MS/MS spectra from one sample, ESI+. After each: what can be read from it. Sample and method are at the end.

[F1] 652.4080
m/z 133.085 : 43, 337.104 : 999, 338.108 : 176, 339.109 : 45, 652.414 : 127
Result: Candidate ion formulas, none certain: C35H58NO10+, score 0.19. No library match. Retention 2.9 min.

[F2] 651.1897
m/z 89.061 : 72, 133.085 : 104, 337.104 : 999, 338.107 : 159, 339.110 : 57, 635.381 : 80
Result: By mass alone: 89.061 C4H9O2+. Candidate ion formulas, none certain: C30H35O16+, score 0.49; C28H36NaO16+, score 0.24. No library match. Retention 2.9 min.

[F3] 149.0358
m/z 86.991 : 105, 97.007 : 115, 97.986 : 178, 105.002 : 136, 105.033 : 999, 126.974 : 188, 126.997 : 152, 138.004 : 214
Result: Candidate ion formulas, none certain: C7H5N2O2+, score 0.24. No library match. Retention 2.9 min.

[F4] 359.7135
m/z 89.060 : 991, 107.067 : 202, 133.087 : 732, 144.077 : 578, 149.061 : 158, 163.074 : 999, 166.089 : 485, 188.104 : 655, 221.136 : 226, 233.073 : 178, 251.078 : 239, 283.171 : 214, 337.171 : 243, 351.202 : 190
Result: By mass alone: 89.060 C4H9O2+. Often a marker: 89.060 (polyethylene glycol unit); isomers are possible. No formula scored well. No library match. Retention 2.9 min.

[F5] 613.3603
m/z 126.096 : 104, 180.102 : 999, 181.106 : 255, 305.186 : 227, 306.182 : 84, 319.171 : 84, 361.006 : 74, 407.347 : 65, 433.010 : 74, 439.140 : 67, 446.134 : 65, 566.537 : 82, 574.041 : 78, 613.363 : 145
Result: Tentative composition C33H49N4O7+. Class: Tetrapyrroles and derivatives. Retention 4.0 min.
Assigned peaks: 613.363 precursor; 319.171 C22H23O2+; 306.182 C16H24N3O3+; 305.186 C17H25N2O3+; 180.102 C10H14NO2+

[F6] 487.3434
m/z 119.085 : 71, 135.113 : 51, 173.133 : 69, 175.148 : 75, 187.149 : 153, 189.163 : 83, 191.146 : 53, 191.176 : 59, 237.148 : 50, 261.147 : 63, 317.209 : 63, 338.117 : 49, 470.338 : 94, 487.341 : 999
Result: Ion formula C30H47O5+; adduct and structure open. Retention 5.2 min.

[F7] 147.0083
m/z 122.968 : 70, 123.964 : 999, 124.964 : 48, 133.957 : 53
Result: Likely inorganic or metal-containing ion. Retention 9.7 min.

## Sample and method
Organism: Homo sapiens
MS platform: impact
Study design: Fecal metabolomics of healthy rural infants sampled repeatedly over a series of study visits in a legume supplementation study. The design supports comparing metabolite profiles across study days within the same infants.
Material: feces
Time: day 24
Extract: ethanol-water (9:1)
Clinical group: healthy
Method: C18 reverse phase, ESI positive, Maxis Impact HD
Study: Malawi Legume Study
